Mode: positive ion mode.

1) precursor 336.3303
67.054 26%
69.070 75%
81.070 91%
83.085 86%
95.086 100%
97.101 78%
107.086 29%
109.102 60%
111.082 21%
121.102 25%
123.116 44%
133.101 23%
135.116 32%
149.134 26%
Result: Ion formula probably C22H42NO+. Confidence 0.80. It comes off at 22.4 min.
Fragment ions: 67.054 = C5H7+; 69.070 = C5H9+; 81.070 = C6H9+; 83.085 = C6H11+; 95.086 = C7H11+; 97.101 = C7H13+; 107.086 = C8H11+; 109.102 = C8H13+; 111.082 = C7H11O+; 121.102 = C9H13+; 123.116 = C9H15+; 133.101 = C10H13+; 135.116 = C10H15+; 149.134 = C11H17+

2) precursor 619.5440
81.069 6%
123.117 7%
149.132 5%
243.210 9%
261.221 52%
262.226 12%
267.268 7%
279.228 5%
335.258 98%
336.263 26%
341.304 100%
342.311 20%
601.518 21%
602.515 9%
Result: Small ions: 123.117 C9H15+. Candidate ion formulas, none certain: C38H71N2O4+ 0.40. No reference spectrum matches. It comes off at 22.4 min.

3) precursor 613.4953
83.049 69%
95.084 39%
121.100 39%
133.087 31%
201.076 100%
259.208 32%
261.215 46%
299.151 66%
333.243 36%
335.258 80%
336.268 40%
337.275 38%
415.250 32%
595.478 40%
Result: Losses from the precursor: H2O to 595.478. No formula scored well. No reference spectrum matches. It comes off at 22.5 min.

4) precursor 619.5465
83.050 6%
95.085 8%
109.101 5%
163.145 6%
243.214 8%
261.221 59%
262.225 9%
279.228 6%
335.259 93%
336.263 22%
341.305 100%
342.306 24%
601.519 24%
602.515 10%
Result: Losses from the precursor: NH3 to 602.515. Small ions: 109.101 C8H13+, 95.085 C7H11+. No formula scored well. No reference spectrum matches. It comes off at 22.5 min.

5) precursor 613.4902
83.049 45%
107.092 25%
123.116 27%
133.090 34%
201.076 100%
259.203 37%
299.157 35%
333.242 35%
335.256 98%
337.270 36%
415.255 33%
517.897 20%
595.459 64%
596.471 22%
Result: No formula scored well. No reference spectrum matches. It comes off at 22.5 min.

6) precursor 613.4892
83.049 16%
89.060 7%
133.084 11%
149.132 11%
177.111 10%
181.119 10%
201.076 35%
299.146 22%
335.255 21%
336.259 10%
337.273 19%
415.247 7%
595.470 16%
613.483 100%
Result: Ion formula probably C39H65O5+. Confidence 0.58. It comes off at 22.5 min.
Fragment ions: 83.049 = C5H7O+; 149.132 = C11H17+; 201.076 = C9H13O5+; 335.255 = C21H35O3+; 337.273 = C21H37O3+; 415.247 = C25H35O5+; 595.470 = C39H63O4+ loss of H2O; 613.483 = C39H65O5+ (precursor)

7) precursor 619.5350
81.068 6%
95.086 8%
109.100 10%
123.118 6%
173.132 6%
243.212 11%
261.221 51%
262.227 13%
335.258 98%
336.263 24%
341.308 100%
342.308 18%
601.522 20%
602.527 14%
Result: Composition C39H71O5+; not identified further. Confidence 1.00. It comes off at 22.5 min.
Fragment ions: 81.068 = C6H9+; 95.086 = C7H11+; 109.100 = C8H13+; 173.132 = C13H17+; 243.212 = C18H27+; 261.221 = C18H29O+; 335.258 = C21H35O3+; 601.522 = C39H69O4+ loss of H2O

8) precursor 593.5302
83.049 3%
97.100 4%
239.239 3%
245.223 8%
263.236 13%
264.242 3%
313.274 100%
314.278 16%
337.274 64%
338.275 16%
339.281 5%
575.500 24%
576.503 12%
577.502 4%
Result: Candidate ion formulas, none certain: C36H69N2O4+ 0.77. Under C36H69N2O4+: assigned ions: 337.274 C21H37O3+, 313.274 C19H37O3+, 263.236 C18H31O+, 97.100 C7H13+. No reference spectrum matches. It comes off at 22.5 min.

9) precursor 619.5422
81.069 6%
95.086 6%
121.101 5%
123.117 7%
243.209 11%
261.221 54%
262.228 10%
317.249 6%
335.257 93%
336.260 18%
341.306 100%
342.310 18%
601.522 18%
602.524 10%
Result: Small ions: 123.117 C9H15+, 121.101 C9H13+, 95.086 C7H11+. No formula scored well. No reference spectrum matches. It comes off at 22.5 min.

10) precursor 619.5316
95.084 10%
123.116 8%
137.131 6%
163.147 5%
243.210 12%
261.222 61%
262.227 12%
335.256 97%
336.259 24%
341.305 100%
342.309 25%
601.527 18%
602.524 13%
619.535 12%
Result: Ion formula probably C39H71O5+. It comes off at 22.5 min.
Fragment ions: 95.084 = C7H11+; 123.116 = C9H15+; 137.131 = C10H17+; 163.147 = C12H19+; 243.210 = C18H27+; 261.222 = C18H29O+; 335.256 = C21H35O3+; 341.305 = C21H41O3+; 619.535 = C39H71O5+ (precursor)

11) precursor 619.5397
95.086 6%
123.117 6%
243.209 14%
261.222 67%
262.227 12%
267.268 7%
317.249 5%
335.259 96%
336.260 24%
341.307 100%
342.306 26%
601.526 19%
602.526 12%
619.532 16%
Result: Ion formula probably C39H71O5+. It comes off at 22.6 min.
Fragment ions: 95.086 = C7H11+; 123.117 = C9H15+; 243.209 = C18H27+; 261.222 = C18H29O+; 267.268 = C18H35O+; 317.249 = C21H33O2+; 335.259 = C21H35O3+; 341.307 = C21H41O3+; 619.532 = C39H71O5+ (precursor)

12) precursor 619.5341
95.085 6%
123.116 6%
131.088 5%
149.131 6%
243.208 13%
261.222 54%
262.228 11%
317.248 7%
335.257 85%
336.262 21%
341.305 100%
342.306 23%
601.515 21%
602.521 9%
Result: Ion formula probably C39H71O5+. It comes off at 22.6 min.
Fragment ions: 95.085 = C7H11+; 123.116 = C9H15+; 149.131 = C11H17+; 243.208 = C18H27+; 261.222 = C18H29O+; 317.248 = C21H33O2+; 335.257 = C21H35O3+; 341.305 = C21H41O3+; 601.515 = C39H69O4+ loss of H2O

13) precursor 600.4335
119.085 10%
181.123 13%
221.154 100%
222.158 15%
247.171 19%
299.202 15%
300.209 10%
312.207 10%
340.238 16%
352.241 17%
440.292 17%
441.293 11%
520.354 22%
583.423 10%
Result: Small ions: 119.085 C9H11+. No formula scored well. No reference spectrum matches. It comes off at 22.8 min.

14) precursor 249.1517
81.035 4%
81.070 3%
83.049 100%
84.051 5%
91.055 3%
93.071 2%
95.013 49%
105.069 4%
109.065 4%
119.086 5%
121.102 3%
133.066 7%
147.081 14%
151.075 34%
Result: Likely formula C15H20O3 ([M+H]+, ion C15H21O3+). Confidence 0.86. It comes off at 22.8 min.
Fragment ions: 83.049 = C5H7O+; 95.013 = C5H3O2+; 105.069 = C8H9+; 119.086 = C9H11+; 133.066 = C9H9O+; 147.081 = C10H11O+; 151.075 = C9H11O2+ loss of C6H10O
Structure candidates for C15H20O3 [M+H]+, most likely first: Dehydrongaione, CC(C)=CC(=O)CC1(C)CCC(c2ccoc2)O1 15%; 1-(furan-3-yl)-4,8-dimethylnon-7-ene-1,6-dione, CC(C)=CC(=O)CC(C)CCC(=O)c1ccoc1 15%; CC(C)=CC(=O)C1C(C)CCC1(O)c1ccoc1 5%; not listed 65%

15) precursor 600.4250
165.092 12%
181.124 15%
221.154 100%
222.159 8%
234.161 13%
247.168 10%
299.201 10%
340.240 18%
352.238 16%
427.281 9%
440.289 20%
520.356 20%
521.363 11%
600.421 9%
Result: Candidate ion formulas, none certain: C36H58NO6+ 0.08. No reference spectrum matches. It comes off at 22.8 min.

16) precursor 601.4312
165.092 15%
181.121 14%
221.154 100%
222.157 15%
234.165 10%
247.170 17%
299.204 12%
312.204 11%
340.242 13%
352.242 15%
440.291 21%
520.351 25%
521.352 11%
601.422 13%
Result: Ion formula probably C40H57O4+. Confidence 0.66. It comes off at 22.8 min.
Fragment ions: 165.092 = C10H13O2+; 181.121 = C11H17O2+; 221.154 = C14H21O2+; 247.170 = C16H23O2+
Structure candidates for C40H56O4 [M+H]+, most likely first: 9'-cis-neoxanthin, CC(C=C=C1C(C)(C)CC(O)CC1(C)O)=CC=CC(C)=CC=CC=C(C)C=CC=C(C)C=CC12OC1(C)CC(O)CC2(C)C 25%; CC(C=CC=C(C)C=CC1C(C)(C)CC(=O)CC1(C)O)=CC=CC=C(C)C=CC=C(C)C=CC1C(C)(C)CC(=O)CC1(C)O 3%; not listed 72%

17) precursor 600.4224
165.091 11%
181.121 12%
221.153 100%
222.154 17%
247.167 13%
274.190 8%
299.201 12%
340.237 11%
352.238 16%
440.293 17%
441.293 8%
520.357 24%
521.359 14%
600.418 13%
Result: Candidate ion formulas, none certain: C36H59NO4P+ 0.09. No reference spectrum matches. It comes off at 22.9 min.

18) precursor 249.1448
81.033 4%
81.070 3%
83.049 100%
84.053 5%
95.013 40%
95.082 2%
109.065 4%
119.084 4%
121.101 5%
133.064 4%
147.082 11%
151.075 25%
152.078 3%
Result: Candidate ion formulas, none certain: C10H21N2O5+ 0.16. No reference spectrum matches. It comes off at 23.0 min.

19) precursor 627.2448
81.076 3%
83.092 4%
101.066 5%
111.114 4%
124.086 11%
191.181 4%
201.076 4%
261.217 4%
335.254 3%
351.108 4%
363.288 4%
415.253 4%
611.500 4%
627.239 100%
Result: No formula scored well. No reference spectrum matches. It comes off at 23.0 min.

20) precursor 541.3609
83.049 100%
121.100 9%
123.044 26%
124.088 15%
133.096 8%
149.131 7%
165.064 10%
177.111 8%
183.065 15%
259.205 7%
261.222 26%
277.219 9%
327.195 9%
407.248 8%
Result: No formula scored well. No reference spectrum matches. It comes off at 23.1 min.

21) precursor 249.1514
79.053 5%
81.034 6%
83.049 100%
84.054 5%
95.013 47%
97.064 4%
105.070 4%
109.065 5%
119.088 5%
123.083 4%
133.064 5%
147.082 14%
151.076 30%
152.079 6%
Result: Likely formula C15H20O3 ([M+H]+, ion C15H21O3+). Confidence 0.86. It comes off at 23.2 min.
Fragment ions: 79.053 = C6H7+; 81.034 = C5H5O+; 83.049 = C5H7O+; 95.013 = C5H3O2+; 109.065 = C7H9O+; 133.064 = C9H9O+; 151.076 = C9H11O2+ loss of C6H10O
Structure candidates for C15H20O3 [M+H]+, most likely first: Dehydrongaione, CC(C)=CC(=O)CC1(C)CCC(c2ccoc2)O1 15%; 1-(furan-3-yl)-4,8-dimethylnon-7-ene-1,6-dione, CC(C)=CC(=O)CC(C)CCC(=O)c1ccoc1 15%; CC(C)=CC(=O)C1C(C)CCC1(O)c1ccoc1 5%; not listed 65%

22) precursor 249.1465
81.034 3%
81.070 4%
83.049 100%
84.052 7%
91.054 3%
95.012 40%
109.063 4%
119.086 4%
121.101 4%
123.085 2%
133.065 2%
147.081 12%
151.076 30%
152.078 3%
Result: Candidate ion formulas, none certain: C10H21N2O5+ 0.14. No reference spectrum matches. It comes off at 23.2 min.

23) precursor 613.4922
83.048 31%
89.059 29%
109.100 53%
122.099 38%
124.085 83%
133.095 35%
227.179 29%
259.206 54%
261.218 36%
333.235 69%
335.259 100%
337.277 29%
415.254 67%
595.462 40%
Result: Ion formula probably C39H65O5+. A better scan would help confirm this. It comes off at 23.3 min.

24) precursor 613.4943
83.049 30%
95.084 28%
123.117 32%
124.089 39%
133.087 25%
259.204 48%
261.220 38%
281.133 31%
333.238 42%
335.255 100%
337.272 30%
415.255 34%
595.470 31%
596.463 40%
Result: Losses from the precursor: NH3 to 596.463. Small ions: 123.117 C9H15+. No formula scored well. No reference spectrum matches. It comes off at 23.3 min.

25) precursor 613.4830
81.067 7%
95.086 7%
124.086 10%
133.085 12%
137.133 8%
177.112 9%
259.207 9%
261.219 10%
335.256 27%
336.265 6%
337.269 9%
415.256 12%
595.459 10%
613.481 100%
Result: Likely formula C39H64O5 ([M+H]+, ion C39H65O5+). A better scan would help confirm this. Confidence 0.82. It comes off at 23.3 min.
Fragment ions: 95.086 = C7H11+; 137.133 = C10H17+; 259.207 = C18H27O+; 261.219 = C18H29O+; 335.256 = C21H35O3+; 613.481 = C39H65O5+ (precursor)

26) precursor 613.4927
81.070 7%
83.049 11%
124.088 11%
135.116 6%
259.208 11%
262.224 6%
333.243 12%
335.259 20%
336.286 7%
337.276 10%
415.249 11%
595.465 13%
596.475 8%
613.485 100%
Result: Likely formula C39H64O5 ([M+H]+, ion C39H65O5+). A better scan would help confirm this. Confidence 0.82. It comes off at 23.3 min.
Fragment ions: 81.070 = C6H9+; 83.049 = C5H7O+; 135.116 = C10H15+; 333.243 = C21H33O3+; 335.259 = C21H35O3+; 337.276 = C21H37O3+; 415.249 = C25H35O5+; 595.465 = C39H63O4+ loss of H2O; 613.485 = C39H65O5+ (precursor)

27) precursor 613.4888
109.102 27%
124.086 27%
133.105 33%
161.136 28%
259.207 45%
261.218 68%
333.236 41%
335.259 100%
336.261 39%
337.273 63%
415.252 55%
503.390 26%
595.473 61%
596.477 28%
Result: Ion formula probably C39H65O5+. It comes off at 23.3 min.

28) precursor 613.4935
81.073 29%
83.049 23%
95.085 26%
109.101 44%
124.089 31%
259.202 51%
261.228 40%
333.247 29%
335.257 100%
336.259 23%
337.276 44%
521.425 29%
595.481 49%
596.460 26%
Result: Losses from the precursor: NH3 to 596.460, H2O to 595.481. Candidate ion formulas, none certain: C33H65N4O6+ 0.13. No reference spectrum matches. It comes off at 23.4 min.

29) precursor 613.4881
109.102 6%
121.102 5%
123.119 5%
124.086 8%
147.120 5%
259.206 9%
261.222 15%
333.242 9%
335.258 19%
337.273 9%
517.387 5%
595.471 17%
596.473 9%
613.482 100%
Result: Likely formula C39H64O5 ([M+H]+, ion C39H65O5+). Class: Glycerolipids. Confidence 0.79. It comes off at 23.4 min.
Fragment ions: 109.102 = C8H13+; 121.102 = C9H13+; 259.206 = C18H27O+; 261.222 = C18H29O+; 333.242 = C21H33O3+; 335.258 = C21H35O3+; 337.273 = C21H37O3+; 517.387 = C32H53O5+ loss of C7H12; 595.471 = C39H63O4+ loss of H2O; 613.482 = C39H65O5+ (precursor)

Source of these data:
Organisms in the study include: Myoporeae, Eremophila, Bontia daphnoides, Myoporum
Instrument: micrOTOF-Q II
Run details: material: leaf extract
Dataset: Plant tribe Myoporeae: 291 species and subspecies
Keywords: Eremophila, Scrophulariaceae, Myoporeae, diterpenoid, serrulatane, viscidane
